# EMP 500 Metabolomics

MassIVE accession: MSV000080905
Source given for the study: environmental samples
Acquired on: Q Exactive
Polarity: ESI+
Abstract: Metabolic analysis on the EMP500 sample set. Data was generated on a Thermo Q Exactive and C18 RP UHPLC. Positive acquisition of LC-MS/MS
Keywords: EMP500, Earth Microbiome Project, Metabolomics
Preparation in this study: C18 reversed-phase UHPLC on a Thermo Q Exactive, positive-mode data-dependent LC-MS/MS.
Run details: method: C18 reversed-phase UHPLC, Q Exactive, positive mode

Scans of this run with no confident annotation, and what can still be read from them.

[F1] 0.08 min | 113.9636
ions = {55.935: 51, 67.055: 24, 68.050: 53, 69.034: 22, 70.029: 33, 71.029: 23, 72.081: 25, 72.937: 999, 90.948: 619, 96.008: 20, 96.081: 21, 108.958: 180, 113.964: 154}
Reads as iron adduct ion (FeC2H4NO+). Estimated probability 0.97.

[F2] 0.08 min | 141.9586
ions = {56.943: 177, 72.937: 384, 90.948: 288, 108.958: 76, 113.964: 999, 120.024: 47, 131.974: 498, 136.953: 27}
Reads as inorganic or metal-containing ion. Estimated probability 0.80.

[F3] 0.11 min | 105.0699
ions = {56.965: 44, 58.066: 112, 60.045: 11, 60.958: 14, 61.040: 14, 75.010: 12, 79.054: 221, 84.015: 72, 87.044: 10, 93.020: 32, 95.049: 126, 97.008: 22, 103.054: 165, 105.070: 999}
The ion is C8H9+. Possibly formed in the source.

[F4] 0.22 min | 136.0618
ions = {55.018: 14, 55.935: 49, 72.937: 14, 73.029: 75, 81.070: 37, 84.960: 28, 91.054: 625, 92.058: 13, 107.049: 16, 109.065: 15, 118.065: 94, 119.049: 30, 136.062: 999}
Tentative composition C5H6N5+.

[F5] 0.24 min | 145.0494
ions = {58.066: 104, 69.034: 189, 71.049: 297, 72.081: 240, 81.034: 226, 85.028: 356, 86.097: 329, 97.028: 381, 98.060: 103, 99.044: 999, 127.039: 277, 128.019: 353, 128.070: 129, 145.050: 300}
Precursor loses H2O to 127.039, CH2O2 to 99.044, C2H4O2 to 85.028, C2H2O3 to 71.049. Fragments with one fitting formula: 99.044 C5H7O2+, 97.028 C5H5O2+, 85.028 C4H5O2+, 81.034 C5H5O+, 71.049 C4H7O+, 69.034 C4H5O+. No confident formula. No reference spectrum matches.

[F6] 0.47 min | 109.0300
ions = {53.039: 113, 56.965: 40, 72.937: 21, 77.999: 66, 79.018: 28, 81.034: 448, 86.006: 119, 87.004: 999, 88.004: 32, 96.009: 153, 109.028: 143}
C6H5O2+; most likely C6H4O2 as [M+H]+. No structure assigned. Much of the strong signal is not assigned to this ion.

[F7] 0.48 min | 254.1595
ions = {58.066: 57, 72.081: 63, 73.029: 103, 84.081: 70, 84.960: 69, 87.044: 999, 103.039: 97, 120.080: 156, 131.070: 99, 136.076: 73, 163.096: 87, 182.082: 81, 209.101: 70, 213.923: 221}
C10H24NO6+; most likely C10H20O6 as [M+NH4]+. No structure assigned. A better scan would help confirm this. Estimated probability 0.92.
Chance of each structure for C10H20O6 [M+NH4]+: 1,4,7,10,13-pentaoxacyclopentadecan-2-ol, OC1COCCOCCOCCOCCO1 (0.05) | methyl 3-[2-[2-(2-hydroxyethoxy)ethoxy]ethoxy]propanoate, COC(=O)CCOCCOCCOCCO (0.03) | 2-[2-[2-(2-hydroxyethoxy)ethoxy]ethoxy]ethyl acetate, CC(=O)OCCOCCOCCOCCO (in silico) (0.03) | none of these (0.89)
Annotated peaks: m/z 209.101 C8H17O6+ (C2H7N lost) | m/z 163.096 C7H15O4+ (C3H9NO2 lost) | m/z 131.070 C6H11O3+ (C4H13NO3 lost) | m/z 103.039 C4H7O3+ (C6H17NO3 lost) | m/z 87.044 C4H7O2+ (C6H17NO4 lost) | m/z 73.029 C3H5O2+ (C7H19NO4 lost)

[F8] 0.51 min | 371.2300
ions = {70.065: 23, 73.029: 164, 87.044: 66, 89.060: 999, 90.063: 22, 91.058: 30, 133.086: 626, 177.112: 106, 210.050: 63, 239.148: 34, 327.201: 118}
Fragments with one fitting formula: 133.086 C6H13O3+, 89.060 C4H9O2+, 87.044 C4H7O2+, 73.029 C3H5O2+. Often a marker: 133.086 (polyethylene glycol unit), 89.060 (polyethylene glycol unit); isomers are possible. No confident formula. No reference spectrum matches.

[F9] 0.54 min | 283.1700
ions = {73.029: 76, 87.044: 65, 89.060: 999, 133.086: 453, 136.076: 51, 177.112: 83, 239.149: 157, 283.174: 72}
Fragments with one fitting formula: 133.086 C6H13O3+, 89.060 C4H9O2+, 87.044 C4H7O2+, 73.029 C3H5O2+. Often a marker: 133.086 (polyethylene glycol unit), 89.060 (polyethylene glycol unit); isomers are possible. No confident formula. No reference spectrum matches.

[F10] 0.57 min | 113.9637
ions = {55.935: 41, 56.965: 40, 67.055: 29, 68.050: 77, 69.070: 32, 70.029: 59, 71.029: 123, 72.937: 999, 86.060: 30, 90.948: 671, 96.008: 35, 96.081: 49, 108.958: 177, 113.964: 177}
Reads as iron adduct ion (FeC2H4NO+). Estimated probability 0.97.

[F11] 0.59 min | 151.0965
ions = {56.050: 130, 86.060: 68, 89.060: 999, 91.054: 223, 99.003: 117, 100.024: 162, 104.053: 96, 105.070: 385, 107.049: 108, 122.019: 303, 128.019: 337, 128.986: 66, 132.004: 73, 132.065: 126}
C6H15O4+; most likely C6H14O4 as [M+H]+. No structure assigned. Much of the strong signal is not assigned to this ion.

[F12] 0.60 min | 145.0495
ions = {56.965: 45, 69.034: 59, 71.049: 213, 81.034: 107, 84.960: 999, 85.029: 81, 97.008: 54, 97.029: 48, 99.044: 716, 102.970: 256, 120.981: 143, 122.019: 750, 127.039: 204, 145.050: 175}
Tentative composition C6H9O4+. Much of the strong signal is not assigned to this ion.

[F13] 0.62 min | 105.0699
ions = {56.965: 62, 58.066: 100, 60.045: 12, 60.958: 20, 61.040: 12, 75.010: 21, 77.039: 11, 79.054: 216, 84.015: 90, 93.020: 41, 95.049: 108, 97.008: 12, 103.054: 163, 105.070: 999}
The ion is C8H9+. Possibly formed in the source.

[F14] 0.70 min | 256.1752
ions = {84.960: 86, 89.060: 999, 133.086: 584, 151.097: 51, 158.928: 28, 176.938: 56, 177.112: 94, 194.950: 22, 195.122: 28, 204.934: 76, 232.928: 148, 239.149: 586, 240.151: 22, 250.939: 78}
[M+NH4]+ of C10H22O6, probably pentaethylene glycol, OCCOCCOCCOCCOCCO. Class: Organooxygen compounds. Estimated probability 0.89.
Chance of each structure for C10H22O6 [M+NH4]+: pentaethylene glycol, OCCOCCOCCOCCOCCO (0.89) | none of these (0.11)
Annotated peaks: m/z 239.149 C10H23O6+ (NH3 lost) | m/z 177.112 C8H17O4+ (piece *CCOCCOCCOCCO) | m/z 151.097 C6H15O4+ (piece *OCCOCCOCCO) | m/z 133.086 C6H13O3+ (piece *CCOCCOCCO) | m/z 89.060 C4H9O2+ (piece *CCOCCO)

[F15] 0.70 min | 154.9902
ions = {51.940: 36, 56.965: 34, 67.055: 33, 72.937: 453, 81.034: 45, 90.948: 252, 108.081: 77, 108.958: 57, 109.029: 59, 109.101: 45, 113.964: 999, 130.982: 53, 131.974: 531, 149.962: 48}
Reads as inorganic or metal-containing ion. Estimated probability 0.80.

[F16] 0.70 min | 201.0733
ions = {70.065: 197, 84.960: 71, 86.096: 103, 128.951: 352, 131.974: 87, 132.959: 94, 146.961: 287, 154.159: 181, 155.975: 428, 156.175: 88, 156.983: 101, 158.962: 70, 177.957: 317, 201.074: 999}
Reads as inorganic or metal-containing ion. Estimated probability 0.80.

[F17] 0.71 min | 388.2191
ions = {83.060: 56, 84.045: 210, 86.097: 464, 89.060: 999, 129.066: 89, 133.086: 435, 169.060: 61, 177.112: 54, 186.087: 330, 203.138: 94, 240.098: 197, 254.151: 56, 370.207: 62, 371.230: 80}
C16H30N5O6+; most likely C16H29N5O6 as [M+H]+. No structure assigned. A better scan would help confirm this. Estimated probability 0.79.
Annotated peaks: m/z 370.207 C16H28N5O5+ (H2O lost) | m/z 254.151 C12H20N3O3+ (C4H10N2O3 lost) | m/z 240.098 C10H14N3O4+ (C6H16N2O2 lost) | m/z 203.138 C9H19N2O3+ (C7H11N3O3 lost) | m/z 186.087 C7H12N3O3+ | m/z 177.112 C8H17O4+ | m/z 133.086 C6H13O3+ | m/z 129.066 C5H9N2O2+ | m/z 89.060 C4H9O2+ | m/z 86.097 C5H12N+ | m/z 84.045 C4H6NO+ | m/z 83.060 C4H7N2+

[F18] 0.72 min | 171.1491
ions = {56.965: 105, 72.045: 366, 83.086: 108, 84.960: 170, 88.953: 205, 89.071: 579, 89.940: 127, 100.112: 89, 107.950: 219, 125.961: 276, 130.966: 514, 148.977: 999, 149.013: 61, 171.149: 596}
Tentative composition C9H19N2O+. Much of the strong signal is not assigned to this ion.

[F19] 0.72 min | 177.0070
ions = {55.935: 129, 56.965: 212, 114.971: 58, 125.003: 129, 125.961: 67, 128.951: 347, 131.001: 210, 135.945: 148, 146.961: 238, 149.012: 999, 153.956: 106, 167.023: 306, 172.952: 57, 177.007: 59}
Reads as metal adduct ion. Estimated probability 0.85.

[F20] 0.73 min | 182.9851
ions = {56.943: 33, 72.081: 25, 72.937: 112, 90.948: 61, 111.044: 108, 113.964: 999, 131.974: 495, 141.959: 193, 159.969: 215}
Reads as inorganic or metal-containing ion. Estimated probability 0.80.

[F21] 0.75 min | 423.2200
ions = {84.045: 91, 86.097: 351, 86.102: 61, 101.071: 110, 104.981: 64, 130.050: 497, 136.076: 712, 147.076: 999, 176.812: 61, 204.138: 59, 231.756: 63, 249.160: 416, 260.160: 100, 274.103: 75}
Tentatively Tyr-Leu-Gln, CC(C)CC(NC(=O)C(N)Cc1ccc(O)cc1)C(=O)NC(CCC(N)=O)C(=O)O or a related isomer (C20H30N4O6, [M+H]+). Class: Polypeptides. Estimated probability 0.52.
Chance of each structure for C20H30N4O6 [M+H]+: Tyr-Leu-Gln, CC(C)CC(NC(=O)C(N)Cc1ccc(O)cc1)C(=O)NC(CCC(N)=O)C(=O)O (0.18) | none of these (0.82)
Annotated peaks: m/z 274.103 C10H16N3O6+ (C10H15N lost) | m/z 260.160 C11H22N3O4+ (C9H9NO2 lost) | m/z 249.160 C14H21N2O2+ (C6H10N2O4 lost) | m/z 204.138 C13H18NO+ | m/z 147.076 C5H11N2O3+ | m/z 136.076 C8H10NO+ | m/z 130.050 C5H8NO3+ | m/z 101.071 C4H9N2O+ | m/z 86.097 C5H12N+ | m/z 84.045 C4H6NO+

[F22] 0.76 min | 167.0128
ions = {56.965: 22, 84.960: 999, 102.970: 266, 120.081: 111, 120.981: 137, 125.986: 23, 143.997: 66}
Reads as inorganic or metal-containing ion. Estimated probability 0.80.

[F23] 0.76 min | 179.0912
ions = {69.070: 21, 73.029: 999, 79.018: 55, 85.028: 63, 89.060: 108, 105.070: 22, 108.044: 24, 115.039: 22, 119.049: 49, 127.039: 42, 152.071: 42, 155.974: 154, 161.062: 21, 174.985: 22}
C7H15O5+; most likely C7H14O5 as [M+H]+. No structure assigned. A better scan would help confirm this. Estimated probability 0.77.
Chance of each structure for C7H14O5 [M+H]+: 2-ethoxyoxane-3,4,5-triol, CCOC1OCC(O)C(O)C1O (0.16) | 5,6-dimethoxyoxane-3,4-diol, COC1OCC(O)C(O)C1OC (0.04) | none of these (0.80)
Annotated peaks: m/z 127.039 C6H7O3+ (CH8O2 lost) | m/z 89.060 C4H9O2+ (C3H6O3 lost) | m/z 85.028 C4H5O2+ (C3H10O3 lost) | m/z 79.018 C5H3O+ (C2H12O4 lost) | m/z 73.029 C3H5O2+ (C4H10O3 lost)

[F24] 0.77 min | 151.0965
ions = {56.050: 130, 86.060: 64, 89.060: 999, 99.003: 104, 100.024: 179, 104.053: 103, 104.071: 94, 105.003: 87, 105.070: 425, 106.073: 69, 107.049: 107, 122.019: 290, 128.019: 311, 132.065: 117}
C6H15O4+; most likely C6H14O4 as [M+H]+. No structure assigned. Much of the strong signal is not assigned to this ion.

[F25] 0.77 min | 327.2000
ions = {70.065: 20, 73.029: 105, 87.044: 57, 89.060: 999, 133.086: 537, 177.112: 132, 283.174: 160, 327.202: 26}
[M+H]+ of C14H30O8, probably heptaethylene glycol, OCCOCCOCCOCCOCCOCCOCCO. Estimated probability 0.74.
Chance of each structure for C14H30O8 [M+H]+: heptaethylene glycol, OCCOCCOCCOCCOCCOCCOCCO (0.74) | none of these (0.26)
Annotated peaks: m/z 327.202 C14H31O8+ precursor | m/z 283.174 C12H27O7+ (C2H4O lost) | m/z 177.112 C8H17O4+ (piece *CCOCCOCCOCCO) | m/z 133.086 C6H13O3+ (piece *CCOCCOCCO) | m/z 89.060 C4H9O2+ (piece *CCOCCO) | m/z 87.044 C4H7O2+ | m/z 73.029 C3H5O2+

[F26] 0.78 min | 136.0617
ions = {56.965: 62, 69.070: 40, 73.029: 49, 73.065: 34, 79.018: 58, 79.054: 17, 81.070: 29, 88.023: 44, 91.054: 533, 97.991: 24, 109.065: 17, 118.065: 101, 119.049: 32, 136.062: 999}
Tentative composition C5H6N5+.

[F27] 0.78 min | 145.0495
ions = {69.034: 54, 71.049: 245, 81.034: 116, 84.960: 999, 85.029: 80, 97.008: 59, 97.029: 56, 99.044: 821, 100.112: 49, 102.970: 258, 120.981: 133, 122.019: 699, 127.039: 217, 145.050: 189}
Tentative composition C6H9O4+. Much of the strong signal is not assigned to this ion.

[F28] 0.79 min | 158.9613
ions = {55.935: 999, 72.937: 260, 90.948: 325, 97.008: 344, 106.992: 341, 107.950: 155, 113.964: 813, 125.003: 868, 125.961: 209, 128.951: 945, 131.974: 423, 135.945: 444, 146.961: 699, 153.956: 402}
Reads as inorganic or metal-containing ion. Estimated probability 0.80.

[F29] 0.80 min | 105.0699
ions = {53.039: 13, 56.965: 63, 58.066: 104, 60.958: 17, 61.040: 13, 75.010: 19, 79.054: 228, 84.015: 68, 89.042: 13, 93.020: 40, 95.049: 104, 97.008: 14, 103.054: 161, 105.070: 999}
The ion is C8H9+. Possibly formed in the source.
